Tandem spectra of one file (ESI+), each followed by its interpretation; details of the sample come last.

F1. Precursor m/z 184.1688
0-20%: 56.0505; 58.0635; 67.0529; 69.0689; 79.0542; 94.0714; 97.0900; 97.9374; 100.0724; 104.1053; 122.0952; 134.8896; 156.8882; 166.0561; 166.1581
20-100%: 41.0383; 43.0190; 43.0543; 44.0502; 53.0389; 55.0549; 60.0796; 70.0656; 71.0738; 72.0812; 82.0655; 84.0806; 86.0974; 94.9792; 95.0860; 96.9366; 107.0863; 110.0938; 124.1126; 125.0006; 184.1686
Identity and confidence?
Ion C11H22NO+, likely [M+H]+ of C11H21NO; structure open. (p = 0.83).
Assigned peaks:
184.1686: C11H22NO+ (precursor)
166.1581: C11H20N+ (loss of H2O)
124.1126: C8H14N+ (loss of C3H8O)
122.0952: C8H12N+ (loss of C3H10O)
107.0863: C8H11+ (loss of C3H11NO)
95.0860: C7H11+ (loss of C4H11NO)
86.0974: C5H12N+ (loss of C6H10O)
84.0806: C5H10N+
82.0655: C5H8N+
79.0542: C6H7+
72.0812: C4H10N+
70.0656: C4H8N+
69.0689: C5H9+
67.0529: C5H7+
60.0796: C3H10N+
56.0505: C3H6N+
55.0549: C4H7+
53.0389: C4H5+
44.0502: C2H6N+
43.0543: C3H7+
43.0190: C2H3O+
41.0383: C3H5+

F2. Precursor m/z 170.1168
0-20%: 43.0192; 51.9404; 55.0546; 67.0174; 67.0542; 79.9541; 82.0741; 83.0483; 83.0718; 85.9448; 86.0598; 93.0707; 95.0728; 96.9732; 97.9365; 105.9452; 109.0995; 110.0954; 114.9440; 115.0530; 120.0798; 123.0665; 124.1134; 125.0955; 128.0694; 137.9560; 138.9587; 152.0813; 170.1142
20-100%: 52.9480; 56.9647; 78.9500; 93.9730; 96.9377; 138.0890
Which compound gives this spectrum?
Ion C9H16NO2+, likely [M+H]+ of C9H15NO2; structure open. Much of the strong signal is not assigned to this ion.

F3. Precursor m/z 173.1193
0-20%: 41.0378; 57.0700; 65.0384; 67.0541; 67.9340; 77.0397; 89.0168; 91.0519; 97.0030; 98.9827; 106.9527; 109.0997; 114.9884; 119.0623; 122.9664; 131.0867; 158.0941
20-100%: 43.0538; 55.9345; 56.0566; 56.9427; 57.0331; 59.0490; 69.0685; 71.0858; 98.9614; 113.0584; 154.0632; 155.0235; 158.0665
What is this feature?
Low-mass fragments fit 71.0858 C5H11+, 57.0700 C4H9+. No formula scored well. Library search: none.

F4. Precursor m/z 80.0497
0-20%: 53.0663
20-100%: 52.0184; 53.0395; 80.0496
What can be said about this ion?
Tentatively Pyridine, c1ccncc1 (C5H5N, [M+H]+). (p = 0.59).
Structure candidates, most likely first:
Pyridine, c1ccncc1 as [M+H]+ (0.59)
1H-pyrrol-2-ylmethanol, OCc1ccc[nH]1 as [M+H-H2O]+ (0.04)
3,4-dihydropyridin-4-ol, OC1C=CN=CC1 as [M+H-H2O]+ (0.04)
other (0.33)
Assigned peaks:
80.0496: C5H6N+ (precursor)
53.0395: C4H5+ (loss of HCN)
52.0184: C3H2N+ (loss of C2H4)

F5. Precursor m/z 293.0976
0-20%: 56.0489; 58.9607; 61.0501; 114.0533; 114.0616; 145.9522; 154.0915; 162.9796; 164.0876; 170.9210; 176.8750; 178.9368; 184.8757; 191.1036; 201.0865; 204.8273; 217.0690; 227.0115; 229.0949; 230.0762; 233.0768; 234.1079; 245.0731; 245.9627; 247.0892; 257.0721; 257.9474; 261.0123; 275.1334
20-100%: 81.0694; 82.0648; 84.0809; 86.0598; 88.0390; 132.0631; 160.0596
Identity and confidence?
Composition C10H17N2O8+; not identified further.

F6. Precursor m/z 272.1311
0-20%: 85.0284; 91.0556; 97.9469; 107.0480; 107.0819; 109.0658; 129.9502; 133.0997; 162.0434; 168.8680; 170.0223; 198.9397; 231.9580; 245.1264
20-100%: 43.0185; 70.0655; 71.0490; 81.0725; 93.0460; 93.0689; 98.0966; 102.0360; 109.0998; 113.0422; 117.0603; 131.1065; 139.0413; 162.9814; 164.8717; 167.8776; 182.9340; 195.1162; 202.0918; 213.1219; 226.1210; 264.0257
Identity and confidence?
Low-mass fragments fit 109.0658 C7H9O+, 98.0966 C6H12N+, 85.0284 C4H5O2+, 70.0655 C4H8N+, 43.0185 C2H3O+. No formula scored well. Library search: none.

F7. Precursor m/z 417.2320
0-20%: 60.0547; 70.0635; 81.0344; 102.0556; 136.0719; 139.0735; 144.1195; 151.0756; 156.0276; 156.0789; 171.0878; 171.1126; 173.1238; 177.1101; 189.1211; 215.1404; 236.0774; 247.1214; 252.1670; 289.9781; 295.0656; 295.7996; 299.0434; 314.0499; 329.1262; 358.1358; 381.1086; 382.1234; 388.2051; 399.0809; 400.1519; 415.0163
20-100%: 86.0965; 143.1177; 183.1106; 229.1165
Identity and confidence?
Low-mass fragments fit 102.0556 C4H8NO2+, 86.0965 C5H12N+, 81.0344 C5H5O+. No formula scored well. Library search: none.

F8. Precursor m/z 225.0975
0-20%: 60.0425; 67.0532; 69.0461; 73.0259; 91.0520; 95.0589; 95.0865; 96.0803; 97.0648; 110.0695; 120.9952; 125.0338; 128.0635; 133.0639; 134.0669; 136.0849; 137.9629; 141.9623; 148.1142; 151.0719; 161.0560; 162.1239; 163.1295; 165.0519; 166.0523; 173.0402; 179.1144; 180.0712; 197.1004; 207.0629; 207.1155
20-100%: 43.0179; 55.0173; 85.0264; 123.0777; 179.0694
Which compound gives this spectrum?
Tentative formulas, best first: C9H13N4O3+ (score 0.61, explains 66%). If right, neutral C9H12N4O3, [M+H]+. If C9H13N4O3+: main product ions: 125.0338 C5H5N2O2+, 97.0648 C6H9O+, 96.0803 C6H10N+, 95.0865 C7H11+, 95.0589 C5H7N2+, 67.0532 C5H7+, 55.0173 C3H3O+, 43.0179 C2H3O+. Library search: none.

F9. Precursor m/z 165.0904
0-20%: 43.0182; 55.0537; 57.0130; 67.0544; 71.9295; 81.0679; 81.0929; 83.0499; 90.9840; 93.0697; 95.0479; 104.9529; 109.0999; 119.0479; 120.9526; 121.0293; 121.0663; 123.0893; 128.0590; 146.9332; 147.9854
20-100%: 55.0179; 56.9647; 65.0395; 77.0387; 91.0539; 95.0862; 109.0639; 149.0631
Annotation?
Ion C10H13O2+, likely [M+H]+ of C10H12O2; structure open. (p = 0.89).
Assigned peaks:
121.0293: C7H5O2+ (loss of C3H8)
119.0479: C8H7O+ (loss of C2H6O)
109.0999: C8H13+ (loss of C2O2)
109.0639: C7H9O+ (loss of C3H4O)
95.0862: C7H11+ (loss of C3H2O2)
95.0479: C6H7O+ (loss of C4H6O)
93.0697: C7H9+ (loss of C3H4O2)
91.0539: C7H7+ (loss of C3H6O2)
83.0499: C5H7O+ (loss of C5H6O)
77.0387: C6H5+ (loss of C4H8O2)
67.0544: C5H7+ (loss of C5H6O2)
65.0395: C5H5+
55.0537: C4H7+
55.0179: C3H3O+
43.0182: C2H3O+

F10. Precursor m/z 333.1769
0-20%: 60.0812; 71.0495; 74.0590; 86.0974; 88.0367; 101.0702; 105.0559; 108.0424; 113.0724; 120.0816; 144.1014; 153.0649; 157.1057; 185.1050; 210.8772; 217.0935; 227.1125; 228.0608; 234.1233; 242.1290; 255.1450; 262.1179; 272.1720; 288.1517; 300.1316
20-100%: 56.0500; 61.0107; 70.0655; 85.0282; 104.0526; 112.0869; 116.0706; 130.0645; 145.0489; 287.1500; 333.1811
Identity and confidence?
Low-mass fragments fit 130.0645 C9H8N+, 120.0816 C8H10N+, 116.0706 C5H10NO2+, 101.0702 C4H9N2O+, 85.0282 C4H5O2+, 74.0590 C3H8NO+, 70.0655 C4H8N+, 60.0812 C3H10N+, 56.0500 C3H6N+. No formula scored well. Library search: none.

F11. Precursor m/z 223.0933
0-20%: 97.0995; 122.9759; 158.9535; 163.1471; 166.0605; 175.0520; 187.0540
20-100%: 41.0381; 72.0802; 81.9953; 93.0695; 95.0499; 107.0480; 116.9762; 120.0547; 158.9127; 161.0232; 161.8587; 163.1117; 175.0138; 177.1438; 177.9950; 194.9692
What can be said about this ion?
Low-mass fragments fit 95.0499 C6H7O+, 93.0695 C7H9+, 72.0802 C4H10N+, 41.0381 C3H5+. No formula scored well. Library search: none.

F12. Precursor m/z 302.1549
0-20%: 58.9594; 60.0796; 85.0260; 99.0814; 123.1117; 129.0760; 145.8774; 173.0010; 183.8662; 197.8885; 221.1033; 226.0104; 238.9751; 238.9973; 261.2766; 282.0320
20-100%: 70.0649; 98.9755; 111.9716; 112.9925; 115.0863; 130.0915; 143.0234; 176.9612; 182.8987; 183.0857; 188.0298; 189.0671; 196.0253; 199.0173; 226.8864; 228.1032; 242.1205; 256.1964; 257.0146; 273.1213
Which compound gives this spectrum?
Low-mass fragments fit 115.0863 C5H11N2O+, 99.0814 C6H11O+, 70.0649 C4H8N+, 60.0796 C3H10N+. No formula scored well. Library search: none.

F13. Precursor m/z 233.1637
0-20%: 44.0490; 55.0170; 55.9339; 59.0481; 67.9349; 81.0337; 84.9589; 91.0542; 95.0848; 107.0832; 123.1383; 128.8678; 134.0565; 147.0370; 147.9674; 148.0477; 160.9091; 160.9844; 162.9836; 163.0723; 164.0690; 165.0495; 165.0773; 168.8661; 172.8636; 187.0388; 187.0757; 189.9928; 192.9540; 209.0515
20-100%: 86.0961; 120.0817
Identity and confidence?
Ion formula probably C14H21N2O+. Likely class: Carboxylic acids and derivatives. (p = 0.57).
Assigned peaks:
120.0817: C8H10N+
95.0848: C7H11+
86.0961: C5H12N+
55.0170: C3H3O+

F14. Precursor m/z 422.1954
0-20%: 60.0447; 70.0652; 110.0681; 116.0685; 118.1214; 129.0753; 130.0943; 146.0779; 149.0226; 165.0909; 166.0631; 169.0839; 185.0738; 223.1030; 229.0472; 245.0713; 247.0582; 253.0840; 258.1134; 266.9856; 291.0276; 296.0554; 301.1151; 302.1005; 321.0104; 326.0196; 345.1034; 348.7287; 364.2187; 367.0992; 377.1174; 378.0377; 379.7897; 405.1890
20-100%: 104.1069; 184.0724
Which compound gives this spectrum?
Low-mass fragments fit 118.1214 C6H16NO+, 104.1069 C5H14NO+, 70.0652 C4H8N+, 60.0447 C2H6NO+. No formula scored well. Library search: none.

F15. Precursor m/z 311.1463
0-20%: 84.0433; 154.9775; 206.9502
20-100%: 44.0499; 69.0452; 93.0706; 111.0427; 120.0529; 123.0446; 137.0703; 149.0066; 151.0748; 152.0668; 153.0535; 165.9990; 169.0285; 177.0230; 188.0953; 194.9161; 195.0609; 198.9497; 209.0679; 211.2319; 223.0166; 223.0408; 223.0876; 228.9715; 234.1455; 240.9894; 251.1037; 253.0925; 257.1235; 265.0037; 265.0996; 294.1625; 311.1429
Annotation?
Low-mass fragments fit 93.0706 C7H9+, 69.0452 C3H5N2+, 44.0499 C2H6N+. No formula scored well. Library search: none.

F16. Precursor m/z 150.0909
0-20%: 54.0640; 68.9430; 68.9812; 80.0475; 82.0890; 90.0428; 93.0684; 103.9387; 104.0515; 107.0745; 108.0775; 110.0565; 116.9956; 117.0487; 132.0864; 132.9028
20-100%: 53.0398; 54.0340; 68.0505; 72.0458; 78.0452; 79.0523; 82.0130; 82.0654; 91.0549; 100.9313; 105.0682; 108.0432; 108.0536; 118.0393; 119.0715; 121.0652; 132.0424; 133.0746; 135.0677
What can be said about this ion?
Ion C9H12NO+, likely [M+H]+ of C9H11NO; structure open. (p = 0.80).
Assigned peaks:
121.0652: C8H9O+ (loss of CH3N)
108.0432: C6H6NO+ (loss of C3H6)
93.0684: C7H9+ (loss of C2H3NO)
91.0549: C7H7+ (loss of C2H5NO)
82.0654: C5H8N+ (loss of C4H4O)
68.0505: C4H6N+ (loss of C5H6O)
54.0340: C3H4N+ (loss of C6H8O)

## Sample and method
Species: Homo sapiens
Instrument: 6545 Q-TOF LC/MS
Project: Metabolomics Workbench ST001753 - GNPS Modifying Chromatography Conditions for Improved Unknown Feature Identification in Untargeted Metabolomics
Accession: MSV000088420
